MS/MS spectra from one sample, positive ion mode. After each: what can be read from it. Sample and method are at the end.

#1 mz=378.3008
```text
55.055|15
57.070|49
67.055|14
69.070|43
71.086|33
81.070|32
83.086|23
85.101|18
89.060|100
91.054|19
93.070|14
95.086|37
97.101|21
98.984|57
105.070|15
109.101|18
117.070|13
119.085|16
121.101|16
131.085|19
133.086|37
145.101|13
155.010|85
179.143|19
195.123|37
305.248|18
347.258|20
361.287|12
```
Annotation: Ion formula probably C23H40NO3+. (p = 0.83). It comes off at 311 s.
Peaks:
  m/z 55.055 C4H7+
  m/z 57.070 C4H9+
  m/z 67.055 C5H7+
  m/z 69.070 C5H9+
  m/z 71.086 C5H11+
  m/z 81.070 C6H9+
  m/z 83.086 C6H11+
  m/z 85.101 C6H13+
  m/z 91.054 C7H7+
  m/z 93.070 C7H9+
  m/z 95.086 C7H11+
  m/z 97.101 C7H13+
  m/z 105.070 C8H9+
  m/z 109.101 C8H13+
  m/z 117.070 C9H9+
  m/z 119.085 C9H11+
  m/z 121.101 C9H13+
  m/z 131.085 C10H11+
  m/z 145.101 C11H13+
  m/z 179.143 C12H19O+
  m/z 305.248 C20H33O2+ (loss of C3H7NO)
  m/z 347.258 C22H35O3+ (loss of CH5N)

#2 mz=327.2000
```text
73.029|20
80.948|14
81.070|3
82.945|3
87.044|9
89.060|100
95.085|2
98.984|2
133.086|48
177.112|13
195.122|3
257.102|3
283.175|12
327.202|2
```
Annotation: [M+H]+ of C14H30O8, probably heptaethylene glycol, OCCOCCOCCOCCOCCOCCOCCO. Class: Organooxygen compounds. (p = 0.73). It comes off at 312 s.
Peaks:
  m/z 73.029 C3H5O2+
  m/z 87.044 C4H7O2+
  m/z 89.060 C4H9O2+
  m/z 133.086 C6H13O3+
  m/z 177.112 C8H17O4+
  m/z 283.175 C12H27O7+ (loss of C2H4O)
  m/z 327.202 precursor
Possible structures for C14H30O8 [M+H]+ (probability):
  0.73 heptaethylene glycol, OCCOCCOCCOCCOCCOCCOCCO
  0.27 something else

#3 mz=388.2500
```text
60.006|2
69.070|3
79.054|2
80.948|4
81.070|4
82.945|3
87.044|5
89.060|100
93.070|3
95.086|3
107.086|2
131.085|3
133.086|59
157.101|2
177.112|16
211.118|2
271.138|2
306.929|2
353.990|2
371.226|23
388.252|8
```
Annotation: Ion formula probably C23H34NO4+. A better scan would help confirm this. (p = 0.62). It comes off at 313 s.
Peaks:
  m/z 81.070 C6H9+
  m/z 87.044 C4H7O2+
  m/z 388.252 precursor

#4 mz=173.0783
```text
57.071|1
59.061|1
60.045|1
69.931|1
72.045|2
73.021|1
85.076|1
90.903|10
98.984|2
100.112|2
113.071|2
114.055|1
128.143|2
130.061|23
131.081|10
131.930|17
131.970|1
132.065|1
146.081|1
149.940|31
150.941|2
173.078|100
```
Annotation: Ion formula probably C6H14NaO4+. Another ion of the same compound would help confirm this. It comes off at 313 s.

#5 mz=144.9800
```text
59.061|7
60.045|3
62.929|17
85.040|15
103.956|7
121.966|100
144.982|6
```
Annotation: Likely inorganic or metal-containing ion. A better scan would help confirm this. (p = 0.78). It comes off at 316 s.

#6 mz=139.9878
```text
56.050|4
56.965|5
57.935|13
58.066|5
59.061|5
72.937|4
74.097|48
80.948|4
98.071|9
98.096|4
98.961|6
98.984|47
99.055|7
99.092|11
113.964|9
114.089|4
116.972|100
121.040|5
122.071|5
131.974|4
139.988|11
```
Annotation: Likely nickel adduct ion: NiC4H6N2+. (p = 0.60). It comes off at 309 s.

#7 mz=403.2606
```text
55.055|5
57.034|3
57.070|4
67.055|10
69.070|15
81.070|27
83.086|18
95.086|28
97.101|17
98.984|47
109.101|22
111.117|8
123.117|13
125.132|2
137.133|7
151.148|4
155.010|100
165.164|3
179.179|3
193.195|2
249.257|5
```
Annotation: Low-mass fragments fit 137.133 C10H17+, 123.117 C9H15+, 111.117 C8H15+, 109.101 C8H13+, 97.101 C7H13+, 95.086 C7H11+, 83.086 C6H11+, 81.070 C6H9+, 69.070 C5H9+, 67.055 C5H7+, 55.055 C4H7+. Ranked ion formulas (unconfirmed): C21H40O5P+ (score 0.21, explains 100%). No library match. It comes off at 308 s.

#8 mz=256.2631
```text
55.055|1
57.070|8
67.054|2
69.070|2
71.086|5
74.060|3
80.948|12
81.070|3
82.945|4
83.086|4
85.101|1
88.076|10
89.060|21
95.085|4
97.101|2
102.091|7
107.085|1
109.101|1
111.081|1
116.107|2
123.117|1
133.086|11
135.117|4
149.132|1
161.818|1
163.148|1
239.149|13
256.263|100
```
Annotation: The ion is C16H34NO+. It comes off at 316 s.

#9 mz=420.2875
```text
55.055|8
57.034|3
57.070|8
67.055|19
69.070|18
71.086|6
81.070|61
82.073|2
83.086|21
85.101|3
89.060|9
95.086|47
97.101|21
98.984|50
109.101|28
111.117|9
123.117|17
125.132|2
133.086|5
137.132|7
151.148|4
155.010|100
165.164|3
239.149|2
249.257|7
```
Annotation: Ion formula probably C28H38NO2+. A better scan would help confirm this. (p = 0.66). It comes off at 308 s.
Peaks:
  m/z 55.055 C4H7+
  m/z 57.070 C4H9+
  m/z 67.055 C5H7+
  m/z 69.070 C5H9+
  m/z 71.086 C5H11+
  m/z 81.070 C6H9+
  m/z 83.086 C6H11+
  m/z 95.086 C7H11+
  m/z 97.101 C7H13+
  m/z 109.101 C8H13+
  m/z 111.117 C8H15+
  m/z 123.117 C9H15+
  m/z 137.132 C10H17+
  m/z 249.257 C18H33+

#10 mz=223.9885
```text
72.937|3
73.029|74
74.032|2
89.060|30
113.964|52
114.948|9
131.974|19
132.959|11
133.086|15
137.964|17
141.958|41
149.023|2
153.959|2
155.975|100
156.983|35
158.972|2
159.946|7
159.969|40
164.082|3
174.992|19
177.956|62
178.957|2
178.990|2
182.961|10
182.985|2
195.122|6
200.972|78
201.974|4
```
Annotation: Likely inorganic or metal-containing ion. (p = 0.80). It comes off at 312 s.

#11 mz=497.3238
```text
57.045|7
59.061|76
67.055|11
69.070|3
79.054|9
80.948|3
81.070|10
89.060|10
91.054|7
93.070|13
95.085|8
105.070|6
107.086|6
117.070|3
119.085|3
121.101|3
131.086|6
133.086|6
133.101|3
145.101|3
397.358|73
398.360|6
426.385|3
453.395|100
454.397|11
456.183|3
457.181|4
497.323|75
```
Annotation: The ion is C29H46NaO5+. A better scan would help confirm this. Much of the strong signal is not assigned to this ion. It comes off at 313 s.

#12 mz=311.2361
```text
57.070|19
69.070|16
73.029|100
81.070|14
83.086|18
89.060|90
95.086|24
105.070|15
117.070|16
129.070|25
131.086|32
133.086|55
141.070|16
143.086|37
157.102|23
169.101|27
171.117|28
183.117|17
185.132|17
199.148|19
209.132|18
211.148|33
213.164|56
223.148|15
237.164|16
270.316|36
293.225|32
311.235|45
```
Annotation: The ion is C22H31O+. A better scan would help confirm this. (p = 0.97). It comes off at 310 s.
Peaks:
  m/z 57.070 C4H9+
  m/z 69.070 C5H9+
  m/z 81.070 C6H9+
  m/z 83.086 C6H11+
  m/z 95.086 C7H11+
  m/z 105.070 C8H9+
  m/z 117.070 C9H9+
  m/z 129.070 C10H9+
  m/z 131.086 C10H11+
  m/z 141.070 C11H9+
  m/z 143.086 C11H11+
  m/z 157.102 C12H13+
  m/z 169.101 C13H13+
  m/z 171.117 C13H15+
  m/z 183.117 C14H15+
  m/z 185.132 C14H17+
  m/z 199.148 C15H19+
  m/z 209.132 C16H17+
  m/z 211.148 C16H19+
  m/z 213.164 C16H21+ (loss of C6H10O)
  m/z 223.148 C17H19+ (loss of C5H12O)
  m/z 237.164 C18H21+ (loss of C4H10O)
  m/z 293.225 C22H29+ (loss of H2O)
  m/z 311.235 precursor

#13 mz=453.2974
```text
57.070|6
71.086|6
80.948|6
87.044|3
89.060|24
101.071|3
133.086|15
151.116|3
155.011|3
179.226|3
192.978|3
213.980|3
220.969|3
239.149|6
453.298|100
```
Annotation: Likely formula C27H42O4 ([M+Na]+, ion C27H42NaO4+). Another ion of the same compound would help confirm this. (p = 0.71). It comes off at 317 s.
Peaks:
  m/z 57.070 C4H9+
  m/z 71.086 C5H11+
  m/z 87.044 C4H7O2+
  m/z 453.298 precursor

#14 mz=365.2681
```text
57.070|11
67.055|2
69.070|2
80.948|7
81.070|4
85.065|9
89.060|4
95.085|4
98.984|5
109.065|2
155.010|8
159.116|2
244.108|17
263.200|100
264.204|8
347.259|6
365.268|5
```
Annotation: Likely formula C22H36O4 ([M+H]+, ion C22H37O4+). (p = 0.73). It comes off at 312 s.
Peaks:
  m/z 57.070 C4H9+
  m/z 85.065 C5H9O+
  m/z 95.085 C7H11+
  m/z 263.200 C17H27O2+
  m/z 347.259 C22H35O3+ (loss of H2O)
  m/z 365.268 precursor

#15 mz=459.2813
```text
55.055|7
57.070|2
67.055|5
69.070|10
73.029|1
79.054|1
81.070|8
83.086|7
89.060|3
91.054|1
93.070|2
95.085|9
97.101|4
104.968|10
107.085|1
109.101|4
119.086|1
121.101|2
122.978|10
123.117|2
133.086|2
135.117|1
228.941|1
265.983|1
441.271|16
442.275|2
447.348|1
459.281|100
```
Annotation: [M+H]+ of C20H42O11, probably decaethylene glycol, OCCOCCOCCOCCOCCOCCOCCOCCOCCOCCO. Class: Organooxygen compounds. A better scan would help confirm this. (p = 0.75). It comes off at 311 s.
Peaks:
  m/z 55.055 C4H7+
  m/z 57.070 C4H9+
  m/z 67.055 C5H7+
  m/z 69.070 C5H9+
  m/z 73.029 C3H5O2+
  m/z 79.054 C6H7+
  m/z 81.070 C6H9+
  m/z 83.086 C6H11+
  m/z 89.060 C4H9O2+
  m/z 91.054 C7H7+
  m/z 93.070 C7H9+
  m/z 95.085 C7H11+
  m/z 97.101 C7H13+
  m/z 107.085 C8H11+
  m/z 109.101 C8H13+
  m/z 119.086 C9H11+
  m/z 121.101 C9H13+
  m/z 123.117 C9H15+
  m/z 133.086 C6H13O3+
  m/z 135.117 C10H15+
  m/z 441.271 C20H41O10+ (loss of H2O)
  m/z 459.281 precursor
Possible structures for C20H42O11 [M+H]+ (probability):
  0.75 decaethylene glycol, OCCOCCOCCOCCOCCOCCOCCOCCOCCOCCO
  0.25 something else

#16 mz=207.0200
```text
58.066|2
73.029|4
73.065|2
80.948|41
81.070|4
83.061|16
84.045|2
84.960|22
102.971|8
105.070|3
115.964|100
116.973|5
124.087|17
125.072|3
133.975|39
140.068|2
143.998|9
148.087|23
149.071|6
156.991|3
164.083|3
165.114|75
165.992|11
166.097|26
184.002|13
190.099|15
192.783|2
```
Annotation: Formula: undetermined. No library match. It comes off at 310 s.

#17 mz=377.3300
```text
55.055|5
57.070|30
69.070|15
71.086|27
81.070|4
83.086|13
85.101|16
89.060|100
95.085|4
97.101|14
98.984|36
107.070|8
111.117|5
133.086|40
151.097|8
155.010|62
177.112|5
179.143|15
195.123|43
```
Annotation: Low-mass fragments fit 133.086 C6H13O3+, 111.117 C8H15+, 107.070 C4H11O3+, 97.101 C7H13+, 89.060 C4H9O2+, 85.101 C6H13+, 83.086 C6H11+, 71.086 C5H11+, 69.070 C5H9+, 57.070 C4H9+, 55.055 C4H7+. Commonly read as 133.086 (polyethylene glycol unit), 89.060 (polyethylene glycol unit), though other structures fit. Formula: undetermined. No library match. It comes off at 311 s.

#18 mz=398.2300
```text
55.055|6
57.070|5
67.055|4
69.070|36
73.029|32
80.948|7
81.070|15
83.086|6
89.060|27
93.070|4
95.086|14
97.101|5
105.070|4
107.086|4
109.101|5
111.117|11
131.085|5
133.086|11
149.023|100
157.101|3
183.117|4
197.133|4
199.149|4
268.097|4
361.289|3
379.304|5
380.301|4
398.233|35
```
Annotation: Low-mass fragments fit 133.086 C6H13O3+, 111.117 C8H15+, 109.101 C8H13+, 97.101 C7H13+, 95.086 C7H11+, 89.060 C4H9O2+, 83.086 C6H11+, 81.070 C6H9+, 73.029 C3H5O2+, 69.070 C5H9+, 55.055 C4H7+. Commonly read as 89.060 (polyethylene glycol unit), though other structures fit. Formula: undetermined. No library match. It comes off at 315 s.

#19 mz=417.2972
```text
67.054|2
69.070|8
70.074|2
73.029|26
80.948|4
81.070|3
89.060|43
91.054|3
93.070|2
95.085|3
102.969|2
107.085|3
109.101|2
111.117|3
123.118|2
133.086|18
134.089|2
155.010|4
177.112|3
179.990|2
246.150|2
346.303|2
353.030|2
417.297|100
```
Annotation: Ion formula probably C24H42NaO4+. Another ion of the same compound would help confirm this. (p = 0.60). It comes off at 314 s.
Peaks:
  m/z 67.054 C5H7+
  m/z 69.070 C5H9+
  m/z 73.029 C3H5O2+
  m/z 81.070 C6H9+
  m/z 91.054 C7H7+
  m/z 93.070 C7H9+
  m/z 95.085 C7H11+
  m/z 107.085 C8H11+
  m/z 109.101 C8H13+
  m/z 111.117 C8H15+
  m/z 417.297 precursor

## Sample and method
Source given for the study: environmental samples
Mass spectrometer: Q Exactive
Preparation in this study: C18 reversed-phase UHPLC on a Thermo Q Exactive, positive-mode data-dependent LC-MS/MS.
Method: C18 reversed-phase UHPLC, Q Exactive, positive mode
Project: EMP 500 Metabolomics
